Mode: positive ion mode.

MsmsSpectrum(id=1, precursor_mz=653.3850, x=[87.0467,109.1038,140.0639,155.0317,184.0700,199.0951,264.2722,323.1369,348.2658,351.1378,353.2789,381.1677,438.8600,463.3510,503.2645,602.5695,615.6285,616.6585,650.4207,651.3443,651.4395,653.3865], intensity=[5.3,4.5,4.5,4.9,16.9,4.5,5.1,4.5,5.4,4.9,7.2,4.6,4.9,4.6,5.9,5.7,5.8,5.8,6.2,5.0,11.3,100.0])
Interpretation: Unknown. Elutes at 725 s.

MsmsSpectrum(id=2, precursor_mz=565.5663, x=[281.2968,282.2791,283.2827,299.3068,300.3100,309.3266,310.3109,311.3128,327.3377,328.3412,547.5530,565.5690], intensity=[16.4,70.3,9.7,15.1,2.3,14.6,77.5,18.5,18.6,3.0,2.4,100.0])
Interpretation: Likely N-[2-(hexadecanoylamino)ethyl]octadecanamide, CCCCCCCCCCCCCCCCCC(=O)NCCNC(=O)CCCCCCCCCCCCCCC or a close isomer (C36H72N2O2, [M+H]+). Class: Fatty Acyls. (p = 0.73). Elutes at 746 s.
Peak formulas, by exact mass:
565.5690 precursor
327.3377 C20H43N2O+
310.3109 C20H40NO+
309.3266 C20H41N2+
299.3068 C18H39N2O+
282.2791 C18H36NO+
281.2968 C18H37N2+
Possible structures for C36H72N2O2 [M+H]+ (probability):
0.73 N-[2-(hexadecanoylamino)ethyl]octadecanamide, CCCCCCCCCCCCCCCCCC(=O)NCCNC(=O)CCCCCCCCCCCCCCC
0.27 none of these

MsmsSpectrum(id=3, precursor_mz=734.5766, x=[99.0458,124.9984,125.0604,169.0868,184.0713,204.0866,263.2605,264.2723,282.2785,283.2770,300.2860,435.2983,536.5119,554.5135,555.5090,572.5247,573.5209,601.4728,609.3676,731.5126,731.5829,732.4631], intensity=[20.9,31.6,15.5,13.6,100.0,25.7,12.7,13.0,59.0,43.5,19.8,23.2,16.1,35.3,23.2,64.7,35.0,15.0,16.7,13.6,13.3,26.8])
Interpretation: Losses from the precursor: C6H10O5 to 572.5247, C6H12O6 to 554.5135. By mass alone: 99.0458 C5H7O2+. Elutes at 727 s.

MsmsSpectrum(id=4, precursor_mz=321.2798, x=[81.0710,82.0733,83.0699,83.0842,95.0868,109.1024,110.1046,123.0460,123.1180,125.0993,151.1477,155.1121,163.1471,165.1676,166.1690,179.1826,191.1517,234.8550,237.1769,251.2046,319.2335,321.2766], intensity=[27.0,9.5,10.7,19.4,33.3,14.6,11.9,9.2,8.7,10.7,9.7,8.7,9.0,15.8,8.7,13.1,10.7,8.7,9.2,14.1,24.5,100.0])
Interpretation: By mass alone: 123.1180 C9H15+, 109.1024 C8H13+, 95.0868 C7H11+, 81.0710 C6H9+. Elutes at 714 s.

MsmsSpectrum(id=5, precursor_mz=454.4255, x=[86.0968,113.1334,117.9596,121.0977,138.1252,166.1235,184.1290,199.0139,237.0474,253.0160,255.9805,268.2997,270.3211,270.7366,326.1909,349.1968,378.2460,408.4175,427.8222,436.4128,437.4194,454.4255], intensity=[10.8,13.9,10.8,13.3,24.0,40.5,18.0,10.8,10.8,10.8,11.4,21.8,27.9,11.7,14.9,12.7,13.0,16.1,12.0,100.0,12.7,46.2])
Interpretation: Best ion formula, uncertain: C28H56NO3+. Elutes at 715 s.

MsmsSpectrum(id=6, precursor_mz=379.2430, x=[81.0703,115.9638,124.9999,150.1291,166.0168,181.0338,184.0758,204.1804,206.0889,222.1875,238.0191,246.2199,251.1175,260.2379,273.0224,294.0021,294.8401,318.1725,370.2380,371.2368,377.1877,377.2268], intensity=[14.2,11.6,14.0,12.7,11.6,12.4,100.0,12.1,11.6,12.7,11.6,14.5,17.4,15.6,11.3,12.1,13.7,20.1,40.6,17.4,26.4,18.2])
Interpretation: By mass alone: 150.1291 C10H16N+, 81.0703 C6H9+. Elutes at 722 s.

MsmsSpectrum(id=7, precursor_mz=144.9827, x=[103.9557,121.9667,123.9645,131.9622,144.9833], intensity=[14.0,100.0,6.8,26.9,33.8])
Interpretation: Likely inorganic or metal-containing ion. This scan alone may not settle the call. (p = 0.70). Elutes at 712 s.

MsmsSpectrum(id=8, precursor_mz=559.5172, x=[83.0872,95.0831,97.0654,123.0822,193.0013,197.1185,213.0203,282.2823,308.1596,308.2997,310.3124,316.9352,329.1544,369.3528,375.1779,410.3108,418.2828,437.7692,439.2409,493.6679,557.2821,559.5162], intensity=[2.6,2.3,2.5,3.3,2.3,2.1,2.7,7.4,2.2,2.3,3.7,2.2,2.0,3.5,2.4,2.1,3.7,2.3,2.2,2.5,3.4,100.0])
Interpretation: Composition C34H68N2NaO2+; not identified further. Another ion of the same compound would help confirm this. Elutes at 746 s.

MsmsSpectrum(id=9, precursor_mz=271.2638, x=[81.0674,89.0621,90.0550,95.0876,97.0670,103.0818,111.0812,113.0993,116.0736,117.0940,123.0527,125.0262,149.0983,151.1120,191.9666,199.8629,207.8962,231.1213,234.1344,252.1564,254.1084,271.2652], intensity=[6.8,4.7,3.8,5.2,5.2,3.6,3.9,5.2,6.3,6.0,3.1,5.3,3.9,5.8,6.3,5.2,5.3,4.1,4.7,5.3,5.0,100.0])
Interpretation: Composition C17H35O2+; not identified further. This scan alone may not settle the call. Elutes at 729 s.

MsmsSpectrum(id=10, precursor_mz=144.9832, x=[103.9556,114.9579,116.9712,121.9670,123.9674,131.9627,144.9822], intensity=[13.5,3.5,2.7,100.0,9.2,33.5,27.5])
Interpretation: Likely inorganic or metal-containing ion. (p = 0.80). Elutes at 747 s.

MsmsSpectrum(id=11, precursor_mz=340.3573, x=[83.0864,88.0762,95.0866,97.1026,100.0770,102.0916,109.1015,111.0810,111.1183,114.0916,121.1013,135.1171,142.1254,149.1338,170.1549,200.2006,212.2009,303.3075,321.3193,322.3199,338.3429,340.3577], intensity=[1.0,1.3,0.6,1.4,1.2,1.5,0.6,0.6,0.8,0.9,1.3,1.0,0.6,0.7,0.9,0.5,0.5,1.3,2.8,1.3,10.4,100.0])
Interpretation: Ion C22H46NO+, likely [M+H]+ of C22H45NO; structure open. Elutes at 757 s.

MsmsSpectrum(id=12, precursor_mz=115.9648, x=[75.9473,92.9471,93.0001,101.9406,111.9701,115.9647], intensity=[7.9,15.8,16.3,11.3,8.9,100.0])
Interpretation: Likely inorganic or metal-containing ion. This scan alone may not settle the call. (p = 0.78). Elutes at 749 s.

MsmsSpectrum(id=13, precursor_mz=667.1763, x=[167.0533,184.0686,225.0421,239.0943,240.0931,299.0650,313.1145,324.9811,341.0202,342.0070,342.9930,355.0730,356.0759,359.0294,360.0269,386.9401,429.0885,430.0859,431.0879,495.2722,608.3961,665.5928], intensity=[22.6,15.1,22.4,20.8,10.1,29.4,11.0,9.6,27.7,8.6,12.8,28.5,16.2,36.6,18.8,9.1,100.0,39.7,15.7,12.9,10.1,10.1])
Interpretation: Likely siloxane background ion. (p = 0.95). Elutes at 743 s.

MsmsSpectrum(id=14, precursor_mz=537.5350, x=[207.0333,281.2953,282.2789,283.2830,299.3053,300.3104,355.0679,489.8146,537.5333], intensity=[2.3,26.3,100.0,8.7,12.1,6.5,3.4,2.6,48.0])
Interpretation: [M+H]+ of C34H68N2O2; a weak lead is N-[2-(hexadecanoylamino)ethyl]hexadecanamide, CCCCCCCCCCCCCCCC(=O)NCCNC(=O)CCCCCCCCCCCCCCC or something close to it. Class: Fatty Acyls. (p = 0.65). Elutes at 742 s.
Peak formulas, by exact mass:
537.5333 precursor
299.3053 C18H39N2O+
282.2789 C18H36NO+
281.2953 C18H37N2+
Possible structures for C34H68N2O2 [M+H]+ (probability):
0.65 N-[2-(hexadecanoylamino)ethyl]hexadecanamide, CCCCCCCCCCCCCCCC(=O)NCCNC(=O)CCCCCCCCCCCCCCC
0.35 none of these

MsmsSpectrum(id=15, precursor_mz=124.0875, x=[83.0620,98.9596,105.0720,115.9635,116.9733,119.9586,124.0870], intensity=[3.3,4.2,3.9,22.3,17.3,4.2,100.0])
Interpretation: Best ion formula, uncertain: C6H10N3+. This scan alone may not settle the call. Elutes at 760 s.

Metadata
Species: Mus musculus
Acquired on: maXis 4G
Extract: methanol
Material: peripheral blood plasma
Dose: undiluted
Setting: germ-free
Data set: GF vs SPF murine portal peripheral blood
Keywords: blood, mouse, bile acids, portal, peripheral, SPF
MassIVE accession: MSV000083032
